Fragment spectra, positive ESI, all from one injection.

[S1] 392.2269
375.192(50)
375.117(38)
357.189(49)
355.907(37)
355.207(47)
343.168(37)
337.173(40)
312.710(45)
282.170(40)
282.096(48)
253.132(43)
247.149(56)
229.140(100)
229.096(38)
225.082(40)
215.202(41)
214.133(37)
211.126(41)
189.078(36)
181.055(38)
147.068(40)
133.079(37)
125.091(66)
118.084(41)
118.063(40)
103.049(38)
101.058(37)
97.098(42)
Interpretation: Tentative composition C18H34NO8+. This ion alone may not settle the call. Some main peaks are unassigned, so the spectrum may be mixed. Elutes at 4.4 min.

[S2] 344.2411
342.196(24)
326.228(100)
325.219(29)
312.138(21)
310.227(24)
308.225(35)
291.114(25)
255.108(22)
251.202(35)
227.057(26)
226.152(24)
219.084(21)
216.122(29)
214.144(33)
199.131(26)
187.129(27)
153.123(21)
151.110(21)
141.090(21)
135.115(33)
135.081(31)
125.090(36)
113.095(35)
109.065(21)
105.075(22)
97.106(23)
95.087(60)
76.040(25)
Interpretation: Tentative composition C18H34NO5+. A better scan would help confirm this. Elutes at 4.4 min.

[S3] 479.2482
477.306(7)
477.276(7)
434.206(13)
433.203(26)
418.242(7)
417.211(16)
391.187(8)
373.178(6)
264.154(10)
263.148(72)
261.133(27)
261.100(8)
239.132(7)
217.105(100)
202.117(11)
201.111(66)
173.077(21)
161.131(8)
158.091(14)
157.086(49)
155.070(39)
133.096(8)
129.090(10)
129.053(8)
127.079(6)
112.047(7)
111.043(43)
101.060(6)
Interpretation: Ion C22H39O11+, likely [M+H]+ of C22H38O11; structure open. Estimated probability 0.73. Elutes at 4.4 min.
Fragment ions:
- 433.203 = C20H33O10+ (loss of C2H6O)
- 417.211 = C20H33O9+ (loss of C2H6O2)
- 263.148 = C12H23O6+
- 261.133 = C12H21O6+
- 217.105 = C10H17O5+
- 201.111 = C10H17O4+
- 157.086 = C8H13O3+
- 155.070 = C8H11O3+
- 129.090 = C7H13O2+
- 111.043 = C6H7O2+
- 101.060 = C5H9O2+
Ranked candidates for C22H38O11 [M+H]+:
- CCOC(=O)CCCCC(=O)OCCOCCOCCOC(=O)CCCCC(=O)OCCO (in silico) (0.07)
- CCOC(=O)CCCCC(=O)OCCOCCOC(=O)CCCCC(=O)OCCOCCO (in silico) (0.03)
- other (0.90)

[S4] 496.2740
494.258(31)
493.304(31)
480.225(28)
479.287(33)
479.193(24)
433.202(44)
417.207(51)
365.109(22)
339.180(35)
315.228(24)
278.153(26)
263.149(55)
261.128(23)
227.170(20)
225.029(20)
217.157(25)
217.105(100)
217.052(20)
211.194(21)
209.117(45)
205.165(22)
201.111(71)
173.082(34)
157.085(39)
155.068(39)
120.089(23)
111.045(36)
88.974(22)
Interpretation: Tentative composition C22H42NO11+. This ion alone may not settle the call. Some main peaks are unassigned, so the spectrum may be mixed. Elutes at 4.5 min.

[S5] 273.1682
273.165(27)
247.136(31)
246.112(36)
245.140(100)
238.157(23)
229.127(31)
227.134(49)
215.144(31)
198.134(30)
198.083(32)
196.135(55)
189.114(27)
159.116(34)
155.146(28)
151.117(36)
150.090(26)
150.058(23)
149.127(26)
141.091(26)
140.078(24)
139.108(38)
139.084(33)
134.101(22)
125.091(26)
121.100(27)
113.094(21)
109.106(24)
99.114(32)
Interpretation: By mass alone: 149.127 C6H17N2O2+, 141.091 C8H13O2+. Elutes at 4.5 min.

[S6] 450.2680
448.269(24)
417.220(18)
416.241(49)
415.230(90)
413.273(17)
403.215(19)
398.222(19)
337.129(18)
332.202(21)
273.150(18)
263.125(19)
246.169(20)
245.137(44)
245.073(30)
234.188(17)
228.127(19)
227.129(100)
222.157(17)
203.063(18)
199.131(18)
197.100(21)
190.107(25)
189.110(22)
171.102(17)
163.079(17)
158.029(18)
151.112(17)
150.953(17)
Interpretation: Composition C21H40NO9+; not identified further. A better scan would help confirm this. Elutes at 4.5 min.

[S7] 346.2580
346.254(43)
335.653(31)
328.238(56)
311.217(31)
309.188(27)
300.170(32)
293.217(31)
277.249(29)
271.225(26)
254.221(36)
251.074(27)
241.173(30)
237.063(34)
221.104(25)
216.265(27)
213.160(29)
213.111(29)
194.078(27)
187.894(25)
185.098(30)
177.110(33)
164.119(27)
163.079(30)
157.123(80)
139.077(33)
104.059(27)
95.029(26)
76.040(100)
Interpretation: Tentative composition C18H36NO5+. Some main peaks are unassigned, so the spectrum may be mixed. Elutes at 4.6 min.

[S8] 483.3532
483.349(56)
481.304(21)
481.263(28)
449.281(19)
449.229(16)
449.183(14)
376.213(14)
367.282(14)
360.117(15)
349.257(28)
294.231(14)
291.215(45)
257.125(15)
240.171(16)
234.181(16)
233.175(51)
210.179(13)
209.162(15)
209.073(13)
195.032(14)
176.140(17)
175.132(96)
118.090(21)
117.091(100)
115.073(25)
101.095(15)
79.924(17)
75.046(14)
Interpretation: Tentatively PPG (8), CC(O)COC(C)COC(C)COC(C)COC(C)COC(C)COC(C)COC(C)CO (C24H50O9, [M+H]+). Elutes at 4.6 min.

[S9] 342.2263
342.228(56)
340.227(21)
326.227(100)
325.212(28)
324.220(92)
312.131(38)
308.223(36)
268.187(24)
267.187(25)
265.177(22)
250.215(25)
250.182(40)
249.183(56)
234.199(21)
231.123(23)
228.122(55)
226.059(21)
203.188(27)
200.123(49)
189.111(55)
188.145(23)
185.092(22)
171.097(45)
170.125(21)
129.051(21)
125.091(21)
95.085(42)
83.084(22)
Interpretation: Tentative composition C18H32NO5+. Some main peaks are unassigned, so the spectrum may be mixed. Elutes at 4.6 min.

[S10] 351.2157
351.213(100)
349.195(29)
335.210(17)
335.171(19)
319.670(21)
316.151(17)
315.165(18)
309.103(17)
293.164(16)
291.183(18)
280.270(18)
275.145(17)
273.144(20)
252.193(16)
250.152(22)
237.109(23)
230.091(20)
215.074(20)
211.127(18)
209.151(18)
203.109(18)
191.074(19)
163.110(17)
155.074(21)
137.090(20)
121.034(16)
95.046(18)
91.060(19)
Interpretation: Tentative composition C20H31O5+. Some main peaks are unassigned, so the spectrum may be mixed. Elutes at 4.7 min.

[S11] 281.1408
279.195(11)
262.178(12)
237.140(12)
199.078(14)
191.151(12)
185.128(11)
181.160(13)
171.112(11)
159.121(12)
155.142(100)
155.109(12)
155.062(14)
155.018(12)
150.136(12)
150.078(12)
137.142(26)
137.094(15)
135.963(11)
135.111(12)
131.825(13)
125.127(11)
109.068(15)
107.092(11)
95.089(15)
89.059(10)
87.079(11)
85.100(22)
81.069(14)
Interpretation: By mass alone: 89.059 C4H9O2+, 85.100 C6H13+. Elutes at 4.7 min.

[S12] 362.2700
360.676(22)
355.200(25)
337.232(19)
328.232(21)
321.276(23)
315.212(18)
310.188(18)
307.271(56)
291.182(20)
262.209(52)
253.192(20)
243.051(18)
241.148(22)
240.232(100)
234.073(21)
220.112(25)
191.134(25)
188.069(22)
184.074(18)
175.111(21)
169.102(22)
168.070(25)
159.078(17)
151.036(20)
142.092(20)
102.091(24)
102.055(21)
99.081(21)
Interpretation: By mass alone: 102.055 C4H8NO2+, 99.081 C6H11O+. Elutes at 4.8 min.

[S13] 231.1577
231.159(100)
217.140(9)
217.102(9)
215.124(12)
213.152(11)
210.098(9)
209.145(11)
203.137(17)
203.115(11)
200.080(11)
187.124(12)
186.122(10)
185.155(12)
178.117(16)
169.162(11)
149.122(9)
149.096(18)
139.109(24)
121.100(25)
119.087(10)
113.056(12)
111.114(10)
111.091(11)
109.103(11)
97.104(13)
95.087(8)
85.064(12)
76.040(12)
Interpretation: Tentative composition C12H23O4+. Elutes at 4.8 min.

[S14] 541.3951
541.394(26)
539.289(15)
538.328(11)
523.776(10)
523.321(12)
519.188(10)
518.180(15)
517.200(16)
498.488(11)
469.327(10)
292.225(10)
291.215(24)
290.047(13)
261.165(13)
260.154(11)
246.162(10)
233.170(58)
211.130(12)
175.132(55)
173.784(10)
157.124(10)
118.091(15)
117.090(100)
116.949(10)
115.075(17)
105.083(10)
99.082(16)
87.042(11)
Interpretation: [M+H]+ of C27H56O10, probably PPG (9), CC(O)COC(C)COC(C)COC(C)COC(C)COC(C)COC(C)COC(C)COC(C)CO. Elutes at 4.9 min.

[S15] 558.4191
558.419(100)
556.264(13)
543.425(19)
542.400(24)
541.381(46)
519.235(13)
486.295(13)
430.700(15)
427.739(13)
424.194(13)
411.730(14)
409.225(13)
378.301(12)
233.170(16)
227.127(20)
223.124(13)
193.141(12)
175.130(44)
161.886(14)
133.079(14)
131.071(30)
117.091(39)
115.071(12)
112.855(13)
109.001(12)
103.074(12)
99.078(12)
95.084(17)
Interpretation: Tentative composition C27H60NO10+. This ion alone may not settle the call. Some main peaks are unassigned, so the spectrum may be mixed. Elutes at 4.9 min.

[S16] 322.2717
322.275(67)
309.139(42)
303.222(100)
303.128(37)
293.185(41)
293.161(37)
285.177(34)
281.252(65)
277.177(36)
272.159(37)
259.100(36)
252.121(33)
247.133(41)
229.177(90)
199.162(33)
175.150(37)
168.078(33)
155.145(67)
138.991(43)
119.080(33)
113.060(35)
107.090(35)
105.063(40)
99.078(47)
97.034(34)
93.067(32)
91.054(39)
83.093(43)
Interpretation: Tentative composition C20H36NO2+. A better scan would help confirm this. Some main peaks are unassigned, so the spectrum may be mixed. Elutes at 5.0 min.

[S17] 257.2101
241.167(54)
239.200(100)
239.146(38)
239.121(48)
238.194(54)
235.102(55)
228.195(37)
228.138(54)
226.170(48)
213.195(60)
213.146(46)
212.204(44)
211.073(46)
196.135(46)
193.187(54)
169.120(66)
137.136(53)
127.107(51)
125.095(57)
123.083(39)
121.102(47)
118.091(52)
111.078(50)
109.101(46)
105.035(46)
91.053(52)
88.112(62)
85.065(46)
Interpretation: Composition C15H29O3+; not identified further. Some main peaks are unassigned, so the spectrum may be mixed. Elutes at 5.1 min.

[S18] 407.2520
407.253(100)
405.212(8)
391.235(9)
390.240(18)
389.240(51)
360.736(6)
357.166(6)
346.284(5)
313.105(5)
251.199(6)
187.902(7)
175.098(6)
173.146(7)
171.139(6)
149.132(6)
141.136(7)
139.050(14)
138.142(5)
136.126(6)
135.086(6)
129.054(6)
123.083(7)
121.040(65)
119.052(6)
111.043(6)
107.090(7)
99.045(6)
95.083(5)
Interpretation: Neutral losses: H2O to 389.240. Formula candidates: C22H35N2O5+, score 0.64. The first would be C22H34N2O5 as [M+H]+. Under C22H35N2O5+: main product ions: 389.240 C22H33N2O4+, 251.199 C16H27O2+, 149.132 C11H17+, 139.050 C6H7N2O2+, 129.054 C6H9O3+, 121.040 C6H5N2O+, 111.043 C6H7O2+. Elutes at 5.1 min.

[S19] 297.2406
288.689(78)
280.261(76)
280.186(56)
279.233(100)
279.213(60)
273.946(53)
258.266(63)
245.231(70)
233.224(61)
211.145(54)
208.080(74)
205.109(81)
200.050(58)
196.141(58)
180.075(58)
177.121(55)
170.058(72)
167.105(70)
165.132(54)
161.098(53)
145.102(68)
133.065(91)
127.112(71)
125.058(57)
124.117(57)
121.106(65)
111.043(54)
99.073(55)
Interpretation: Tentative composition C18H33O3+. Some main peaks are unassigned, so the spectrum may be mixed. Elutes at 5.1 min.

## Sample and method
Sample origin: Homo sapiens
Instrument: maXis
Clinical group: healthy
Material: skin swab, pinky finger
Method: C18 reverse phase, ESI positive, maXis Impact HD
Extract: ethanol-water (1:1)
Data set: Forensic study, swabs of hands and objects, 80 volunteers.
